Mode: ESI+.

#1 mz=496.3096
dominant, above 50% of base peak: 416.352 [C27H46NO2+] | intermediate, 10-50%: 398.341 [C27H44NO+],496.309 [C27H46NO5S+ (precursor)] | minor, below 10%: 108.048 [C3H10NOS+]
Assignment: Tentative composition C27H46NO5S+. Another ion of the same compound would help confirm this. (p = 0.84). tR 243 s.

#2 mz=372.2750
dominant, above 50% of base peak: 125.096 [C8H13O+],189.112 [C9H17O4+],294.243 [C18H32NO2+] | intermediate, 10-50%: 67.055 [C5H7+],71.086 [C5H11+],72.045 [C3H6NO+],81.070 [C6H9+],83.086 [C6H11+],86.060 [C4H8NO+],88.076 [C4H10NO+],95.086 [C7H11+],97.101 [C7H13+],99.081 [C6H11O+],107.086 [C8H11+],139.112 [C9H15O+],144.138 [C8H18NO+],161.132 [C12H17+],171.102 [C9H15O3+],173.118 [C9H17O3+],258.170 [C13H24NO4+],276.231 [C18H30NO+],277.217 [C18H29O2+],354.255 | minor, below 10%: 55.055 [C4H7+],69.070 [C5H9+],79.055 [C6H7+],93.070 [C7H9+],105.070 [C8H9+],111.081 [C7H11O+],133.101 [C10H13+],143.107 [C8H15O2+],151.112 [C10H15O+],153.090,179.143 [C12H19O+],340.134,363.048
Assignment: C20H38NO5+; most likely C20H37NO5 as [M+H]+. No structure assigned. (p = 0.76). tR 249 s.

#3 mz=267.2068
dominant, above 50% of base peak: 84.081 [C5H10N+],204.175 [C14H22N+],267.207 [C15H27N2O2+ (precursor)] | intermediate, 10-50%: 130.086 [C6H12NO2+],138.128 [C9H16N+],222.185 [C14H24NO+] | minor, below 10%: 68.050 [C4H6N+],86.096,134.096 [C9H12N+],135.117,136.112 [C9H14N+],190.159 [C13H20N+],250.182
Assignment: [M+H]+ of C15H26N2O2; best candidate, uncertain: 2-amino-6-(2-pentylpyrrol-1-yl)hexanoic acid, CCCCCc1cccn1CCCCC(N)C(=O)O. (p = 0.55). tR 251 s.
Ranked candidates for C15H26N2O2 [M+H]+: 2-amino-6-(2-pentylpyrrol-1-yl)hexanoic acid, CCCCCc1cccn1CCCCC(N)C(=O)O, p=0.55; CCCC=CCC=CC=NCCCCC(N)C(=O)O (in silico), p=0.03; other, p=0.42

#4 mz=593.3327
dominant, above 50% of base peak: 344.173 [C19H24N2O4+•] | intermediate, 10-50%: 343.165 [C19H23N2O4+],468.251 [C28H36O6+•],593.336 [C33H45N4O6+ (precursor)] | minor, below 10%: 271.145 [C16H19N2O2+],285.159 [C17H21N2O2+],345.174,469.257
Assignment: C33H45N4O6+; most likely C33H44N4O6 as [M+H]+. No structure assigned. (p = 0.74). tR 252 s.
Ranked candidates for C33H44N4O6 [M+H]+: CCC1=C(C)C(Cc2[nH]c(C=C3N=C(CC4NC(=O)C(C)C4CC)C(C)=C3CCC(=O)O)c(CCC(=O)O)c2C)NC1=O (in silico), p=0.16; other, p=0.84

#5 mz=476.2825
dominant, above 50% of base peak: 378.316 [C27H40N+],476.283 [C27H42NO4S+ (precursor)] | intermediate, 10-50%: 396.326 [C27H42NO+] | minor, below 10%: 116.048,276.833
Assignment: Tentative composition C27H42NO4S+. (p = 0.70). tR 253 s.

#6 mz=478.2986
dominant, above 50% of base peak: 380.331 [C27H42N+],478.298 [C27H44NO4S+ (precursor)] | intermediate, 10-50%: 398.342 [C27H44NO+]
Assignment: Tentative composition C27H44NO4S+. (p = 0.69). tR 253 s.

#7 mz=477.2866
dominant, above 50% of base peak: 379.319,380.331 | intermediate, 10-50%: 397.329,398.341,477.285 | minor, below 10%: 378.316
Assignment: Tentative composition C27H42NO4S+. What was isolated is the M+1 isotope of that ion. tR 259 s.

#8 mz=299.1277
dominant, above 50% of base peak: 107.049 [C7H7O+ (*Cc1cccc(O)c1)],133.065 [C9H9O+] | intermediate, 10-50%: 145.101 [C11H13+],197.132 [C15H17+],253.195,263.107 [C18H15O2+],281.118 [C18H17O3+],281.226 | minor, below 10%: 69.906,81.070 [C6H9+],93.070 [C7H9+],95.086 [C7H11+],105.070 [C8H9+],105.961,107.086 [C8H11+],121.064 [C8H9O+],121.101,133.101 [C10H13+],139.026,145.065 [C10H9O+],149.060 [C9H9O2+],159.080 [C11H11O+],159.117 [C12H15+],169.101 [C13H13+],190.954,235.111,238.843
Assignment: Likely Enterolactone, O=C1OCC(Cc2cccc(O)c2)C1Cc1cccc(O)c1 (C18H18O4, [M+H]+). (p = 0.73). tR 259 s.
Ranked candidates for C18H18O4 [M+H]+: Enterolactone, O=C1OCC(Cc2cccc(O)c2)C1Cc1cccc(O)c1, p=0.73; 4,5-bis[(3-hydroxyphenyl)methyl]oxolan-3-one, O=C1COC(Cc2cccc(O)c2)C1Cc1cccc(O)c1, p=0.04; other, p=0.23

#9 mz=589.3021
dominant, above 50% of base peak: 464.218 [C26H30N3O5+],465.226 | intermediate, 10-50%: 299.139 [C17H19N2O3+],333.184 [C21H23N3O+•],346.191 [C22H24N3O+],348.207 [C22H26N3O+],392.197 [C23H26N3O3+],406.212 [C24H28N3O3+],421.235 [C25H31N3O3+•],589.303 [C33H41N4O6+ (precursor)] | minor, below 10%: 211.123,253.133 [C16H17N2O+],301.156,348.246,404.197,405.205 [C26H29O4+],447.217 [C28H31O5+],466.235 [C26H32N3O5+]
Assignment: C33H41N4O6+; most likely C33H40N4O6 as [M+H]+. No structure assigned. (p = 0.84). tR 262 s.
Ranked candidates for C33H40N4O6 [M+H]+: CC=C1C(=CC2=NC(=Cc3[nH]c(CC4NC(=O)C(CC)=C4C)c(C)c3CCC(=O)O)C(CCC(=O)O)=C2C)NC(=O)C1C (in silico), p=0.10; other, p=0.90

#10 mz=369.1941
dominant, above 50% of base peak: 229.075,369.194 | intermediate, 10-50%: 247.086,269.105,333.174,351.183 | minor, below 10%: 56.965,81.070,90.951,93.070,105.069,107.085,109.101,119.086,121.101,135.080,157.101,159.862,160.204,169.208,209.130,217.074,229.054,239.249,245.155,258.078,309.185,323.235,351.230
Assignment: Reads as metal adduct ion. (p = 0.60). tR 268 s.

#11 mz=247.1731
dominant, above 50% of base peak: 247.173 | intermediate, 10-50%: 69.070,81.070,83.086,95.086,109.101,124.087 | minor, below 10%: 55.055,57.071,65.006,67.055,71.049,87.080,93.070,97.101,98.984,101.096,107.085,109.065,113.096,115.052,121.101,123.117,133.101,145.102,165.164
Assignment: Fragments with one fitting formula: 101.096 C6H13O+, 97.101 C7H13+, 83.086 C6H11+, 71.049 C4H7O+, 69.070 C5H9+, 55.055 C4H7+. No formula scored well. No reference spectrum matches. tR 269 s.

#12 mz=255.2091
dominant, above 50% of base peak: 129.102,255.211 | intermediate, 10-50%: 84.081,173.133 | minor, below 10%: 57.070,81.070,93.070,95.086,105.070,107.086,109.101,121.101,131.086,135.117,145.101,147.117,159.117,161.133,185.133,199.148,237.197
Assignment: Fragments with one fitting formula: 173.133 C13H17+, 161.133 C12H17+, 159.117 C12H15+, 147.117 C11H15+, 145.101 C11H13+, 95.086 C7H11+, 57.070 C4H9+. No formula scored well. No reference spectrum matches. tR 275 s.

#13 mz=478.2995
dominant, above 50% of base peak: 380.331 [C27H42N+],478.299 [C27H44NO4S+ (precursor)] | intermediate, 10-50%: 398.342 [C27H44NO+]
Assignment: Tentative composition C27H44NO4S+. A better scan would help confirm this. (p = 0.85). tR 276 s.

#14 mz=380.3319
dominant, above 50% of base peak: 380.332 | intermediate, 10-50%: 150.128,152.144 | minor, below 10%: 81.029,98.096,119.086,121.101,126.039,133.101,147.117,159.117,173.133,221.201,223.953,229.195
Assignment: Tentative formulas, best first: C27H42N+ 0.89. Assuming C27H42N+: fragment formulas: 229.195 C17H25+, 173.133 C13H17+, 159.117 C12H15+, 152.144 C10H18N+, 150.128 C10H16N+, 147.117 C11H15+, 133.101 C10H13+, 119.086 C9H11+, 98.096 C6H12N+. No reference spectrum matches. tR 277 s.

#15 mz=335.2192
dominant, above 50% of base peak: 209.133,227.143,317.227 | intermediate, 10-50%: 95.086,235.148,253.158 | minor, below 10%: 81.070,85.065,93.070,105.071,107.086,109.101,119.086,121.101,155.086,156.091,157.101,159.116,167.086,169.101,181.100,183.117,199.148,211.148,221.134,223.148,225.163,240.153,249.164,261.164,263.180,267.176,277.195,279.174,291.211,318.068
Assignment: Tentative composition C20H31O4+. Some main peaks are unassigned, so the spectrum may be mixed. tR 278 s.

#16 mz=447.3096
dominant, above 50% of base peak: 253.195 [C19H25+],271.206 [C19H27O+] | intermediate, 10-50%: 137.046,145.102 [C11H13+],289.216 [C19H29O2+],429.249 | minor, below 10%: 107.085 [C8H11+],121.101,133.101 [C10H13+],136.062,147.116 [C11H15+],153.040,159.117 [C12H15+],173.133 [C13H17+],360.787,393.278 [C27H37O2+],415.149
Assignment: C27H43O5+; most likely C27H42O5 as [M+H]+. No structure assigned. (p = 0.83). tR 279 s.

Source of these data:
Source given for the study: environmental samples
Mass spectrometer: Q Exactive
Preparation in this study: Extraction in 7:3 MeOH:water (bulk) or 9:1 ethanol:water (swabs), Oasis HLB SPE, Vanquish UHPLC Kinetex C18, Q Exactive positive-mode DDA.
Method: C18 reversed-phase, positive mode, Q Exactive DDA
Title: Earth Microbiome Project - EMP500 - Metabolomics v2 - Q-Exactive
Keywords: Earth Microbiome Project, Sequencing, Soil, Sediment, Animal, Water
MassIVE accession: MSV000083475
